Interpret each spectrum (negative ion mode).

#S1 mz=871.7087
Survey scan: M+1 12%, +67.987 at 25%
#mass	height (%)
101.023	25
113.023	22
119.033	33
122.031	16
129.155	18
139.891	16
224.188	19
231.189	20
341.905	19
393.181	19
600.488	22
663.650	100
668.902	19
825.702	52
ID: The ion is C50H96NO10-. The selected precursor is its M+1 isotope peak. It comes off at 769 s. Energy setting: 25.

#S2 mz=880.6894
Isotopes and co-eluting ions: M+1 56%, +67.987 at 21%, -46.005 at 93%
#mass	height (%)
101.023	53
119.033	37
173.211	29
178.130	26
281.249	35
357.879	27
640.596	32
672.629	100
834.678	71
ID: Tentative composition C51H94NO10-. This scan alone may not settle the call. It comes off at 725 s. Energy setting: 25.

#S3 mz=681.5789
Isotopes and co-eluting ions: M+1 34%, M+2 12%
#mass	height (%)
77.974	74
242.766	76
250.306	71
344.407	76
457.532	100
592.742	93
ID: Reads as inorganic or metal-containing ion. Confidence 0.65. It comes off at 715 s. Energy setting: 25.

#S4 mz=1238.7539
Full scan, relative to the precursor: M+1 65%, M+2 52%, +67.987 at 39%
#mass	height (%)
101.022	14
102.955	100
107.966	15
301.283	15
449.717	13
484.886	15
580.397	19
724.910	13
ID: Tentative composition C61H114ClNNaO20-. Another ion of the same compound would help confirm this. It comes off at 742 s. Energy setting: 25.

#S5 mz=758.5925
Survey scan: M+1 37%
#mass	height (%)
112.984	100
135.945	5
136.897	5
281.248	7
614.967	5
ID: The ion is C44H81NNaO7-. Another ion of the same compound would help confirm this. It comes off at 722 s. Energy setting: 25.

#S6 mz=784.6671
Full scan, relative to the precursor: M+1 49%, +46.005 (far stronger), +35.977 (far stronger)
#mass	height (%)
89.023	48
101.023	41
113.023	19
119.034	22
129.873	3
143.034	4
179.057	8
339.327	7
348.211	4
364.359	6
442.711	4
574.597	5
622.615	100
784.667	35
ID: Tentative composition C46H90NO8-. Another ion of the same compound would help confirm this. It comes off at 743 s. Energy setting: 25.

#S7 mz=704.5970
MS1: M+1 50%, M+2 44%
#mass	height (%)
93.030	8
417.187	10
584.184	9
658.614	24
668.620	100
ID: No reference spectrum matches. Formula candidates: C41H83ClNO5- 0.17. Losses from the precursor: HCl to 668.620. It comes off at 755 s. Energy setting: 25.

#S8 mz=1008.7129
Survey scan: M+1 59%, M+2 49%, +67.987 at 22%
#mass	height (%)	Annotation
89.023	28
101.023	30
108.084	5
113.023	19
119.033	13
143.034	11	C6H7O4-
161.045	11	C6H9O5-
179.055	17
367.357	7
648.628	15	C42H82NO3-
792.672	9	C48H90NO7-
810.680	11
972.736	100	C54H102NO13- (loss of HCl)
1008.712	57	C54H103ClNO13- (precursor)
ID: Likely formula C54H103NO13 ([M+Cl]-, ion C54H103ClNO13-). Confidence 0.79. It comes off at 757 s. Energy setting: 25.

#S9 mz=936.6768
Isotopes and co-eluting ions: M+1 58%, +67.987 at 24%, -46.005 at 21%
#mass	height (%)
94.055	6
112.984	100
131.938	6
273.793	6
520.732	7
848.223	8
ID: Tentative composition C51H95NNaO12-. Another ion of the same compound would help confirm this. It comes off at 748 s. Energy setting: 25.

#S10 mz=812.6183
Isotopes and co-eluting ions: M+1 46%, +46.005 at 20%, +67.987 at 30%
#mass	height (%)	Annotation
267.234	57
281.248	100	C18H33O2-
283.263	18
351.326	37	C23H43O2-
365.342	16	C24H45O2-
812.613	28	C46H87NO8P- (precursor)
ID: Tentative composition C46H87NO8P-. Class: Glycerophospholipids. Confidence 0.74. It comes off at 752 s. Energy setting: 25.

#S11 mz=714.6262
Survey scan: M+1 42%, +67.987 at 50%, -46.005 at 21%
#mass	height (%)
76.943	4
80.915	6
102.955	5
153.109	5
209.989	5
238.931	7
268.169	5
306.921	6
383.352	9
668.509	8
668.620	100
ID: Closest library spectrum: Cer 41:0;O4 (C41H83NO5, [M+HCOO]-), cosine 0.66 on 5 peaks; too weak to name it. Formula candidates: C42H84NO7- 0.90. Assuming C42H84NO7-: fragment formulas: 668.620 C41H82NO5-, 383.352 C24H47O3-. Losses from the precursor: CH2O2 to 668.620. It comes off at 754 s. Energy setting: 25.

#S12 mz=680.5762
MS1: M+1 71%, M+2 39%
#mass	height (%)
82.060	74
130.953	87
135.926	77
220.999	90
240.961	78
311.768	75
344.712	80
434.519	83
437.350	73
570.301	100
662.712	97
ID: Reads as inorganic or metal-containing ion. Confidence 0.65. It comes off at 728 s. Energy setting: 25.

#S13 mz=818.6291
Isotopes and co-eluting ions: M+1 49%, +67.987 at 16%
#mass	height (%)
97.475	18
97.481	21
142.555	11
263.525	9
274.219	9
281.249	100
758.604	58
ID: The ion is C45H89NO9P-. It comes off at 731 s. Energy setting: 25.

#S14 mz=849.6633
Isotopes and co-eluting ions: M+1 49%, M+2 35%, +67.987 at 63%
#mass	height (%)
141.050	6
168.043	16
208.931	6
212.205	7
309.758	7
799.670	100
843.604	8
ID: Tentative composition C47H95ClN2O6P-. This scan alone may not settle the call. It comes off at 768 s. Energy setting: 25.

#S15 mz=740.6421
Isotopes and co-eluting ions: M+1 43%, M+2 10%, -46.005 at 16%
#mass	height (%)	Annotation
172.162	3
331.100	3
606.018	3
694.511	4
694.635	100	C43H84NO5- (loss of CH2O2)
694.759	4
ID: Tentative composition C44H86NO7-. Class: Sphingolipids. Confidence 0.79. It comes off at 745 s. Energy setting: 25.

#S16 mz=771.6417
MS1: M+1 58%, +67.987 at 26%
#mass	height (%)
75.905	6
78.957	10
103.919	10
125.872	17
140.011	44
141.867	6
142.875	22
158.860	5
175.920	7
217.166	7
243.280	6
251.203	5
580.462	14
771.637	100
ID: Tentative composition C44H88N2O6P-. This scan alone may not settle the call. It comes off at 776 s. Energy setting: 25.

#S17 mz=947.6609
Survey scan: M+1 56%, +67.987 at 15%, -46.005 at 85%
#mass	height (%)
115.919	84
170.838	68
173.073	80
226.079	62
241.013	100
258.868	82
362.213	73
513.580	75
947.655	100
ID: Tentative composition C51H96O13P-. This scan alone may not settle the call. It comes off at 732 s. Energy setting: 25.

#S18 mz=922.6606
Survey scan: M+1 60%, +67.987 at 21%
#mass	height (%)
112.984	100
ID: Tentative composition C50H91F3NO10-. Another ion of the same compound would help confirm this. It comes off at 713 s. Energy setting: 25.

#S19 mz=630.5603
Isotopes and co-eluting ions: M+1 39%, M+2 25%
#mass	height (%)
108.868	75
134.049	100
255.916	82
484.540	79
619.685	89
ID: Reads as inorganic or metal-containing ion. Confidence 0.65. It comes off at 740 s. Energy setting: 25.

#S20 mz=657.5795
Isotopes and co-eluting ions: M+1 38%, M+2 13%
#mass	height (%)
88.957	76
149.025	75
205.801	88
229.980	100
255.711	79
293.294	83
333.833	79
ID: Reads as inorganic or metal-containing ion. Confidence 0.65. It comes off at 740 s. Energy setting: 25.

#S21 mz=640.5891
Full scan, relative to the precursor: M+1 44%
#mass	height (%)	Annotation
85.918	5
92.976	5
110.915	6
178.803	5
312.963	5
336.327	14	C22H42NO-
544.372	6
562.556	6	C37H72NO2- (loss of C2H6O3)
594.584	100	C38H76NO3- (loss of CH2O2)
594.673	10
ID: The ion is C39H78NO5-. Class: Sphingolipids. This scan alone may not settle the call. Confidence 0.97. It comes off at 740 s. Energy setting: 25.

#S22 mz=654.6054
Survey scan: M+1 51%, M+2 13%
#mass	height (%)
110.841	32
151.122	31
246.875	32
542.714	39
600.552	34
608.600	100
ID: Tentative composition C40H80NO5-. Much of the strong signal is not assigned to this ion. It comes off at 772 s. Energy setting: 25.

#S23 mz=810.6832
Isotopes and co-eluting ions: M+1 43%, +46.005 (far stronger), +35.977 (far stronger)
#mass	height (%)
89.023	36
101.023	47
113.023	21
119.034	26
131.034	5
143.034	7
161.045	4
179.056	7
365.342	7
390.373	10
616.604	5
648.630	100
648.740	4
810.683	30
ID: [M-H]- of HexCer 42:1;O2, C48H93NO8. It comes off at 739 s. Energy setting: 25.

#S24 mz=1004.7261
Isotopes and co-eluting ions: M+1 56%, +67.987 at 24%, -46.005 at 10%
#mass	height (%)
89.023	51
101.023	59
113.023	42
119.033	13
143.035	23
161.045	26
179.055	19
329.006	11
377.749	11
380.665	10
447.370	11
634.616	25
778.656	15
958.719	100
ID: The ion is C54H102NO15-. It comes off at 725 s. Energy setting: 25.

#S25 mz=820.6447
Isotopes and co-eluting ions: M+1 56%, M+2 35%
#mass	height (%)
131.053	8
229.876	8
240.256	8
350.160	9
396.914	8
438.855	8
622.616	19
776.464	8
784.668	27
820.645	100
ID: Tentative composition C45H91NO9P-. This scan alone may not settle the call. It comes off at 740 s. Energy setting: 25.

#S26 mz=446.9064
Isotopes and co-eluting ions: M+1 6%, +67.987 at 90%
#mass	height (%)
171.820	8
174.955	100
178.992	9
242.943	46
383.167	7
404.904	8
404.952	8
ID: Reads as inorganic or metal-containing ion. Confidence 0.65. It comes off at 760 s. Energy setting: 25.

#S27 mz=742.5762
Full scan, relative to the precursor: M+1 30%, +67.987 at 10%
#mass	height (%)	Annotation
106.082	8
145.888	8
184.937	10
261.735	9
270.784	9
281.248	70	C18H33O2-
295.264	100	C19H35O2-
305.774	9
309.280	38	C20H37O2-
323.296	19	C21H39O2-
353.725	8
464.315	10	C23H47NO6P-
690.226	10
742.578	37	C42H81NO7P- (precursor)
ID: Likely formula C42H82NO7P ([M-H]-, ion C42H81NO7P-). Class: Glycerophospholipids. Confidence 0.93. It comes off at 724 s. Energy setting: 25.

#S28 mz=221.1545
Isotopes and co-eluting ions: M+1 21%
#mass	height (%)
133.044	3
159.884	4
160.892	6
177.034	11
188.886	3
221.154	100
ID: The ion is C14H21O2-. May be an in-source fragment. It comes off at 762 s. Energy setting: 25.

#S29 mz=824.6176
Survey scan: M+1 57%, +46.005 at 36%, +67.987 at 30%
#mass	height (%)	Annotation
161.904	8
279.232	26	C18H31O2-
281.249	100	C18H33O2-
363.325	39
392.240	9
447.218	9
580.389	25	C33H57O6P-•
580.482	13
594.731	8
652.019	9
824.621	25	C47H87NO8P- (precursor)
ID: Likely formula C47H88NO8P ([M-H]-, ion C47H87NO8P-). Class: Glycerophospholipids. Confidence 0.80. It comes off at 729 s. Energy setting: 25.

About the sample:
MS platform: Thermo Q Exactive Orbitrap
Run type: pooled QC
Method: negative ion mode
Run details: sample source: Renal cancer cells (RCC4) Factor Value[Ion; chromatography: Reversed phase; ACQUITY UPLC CSH C18 (150 x 2.1mm,1.7um)
Project: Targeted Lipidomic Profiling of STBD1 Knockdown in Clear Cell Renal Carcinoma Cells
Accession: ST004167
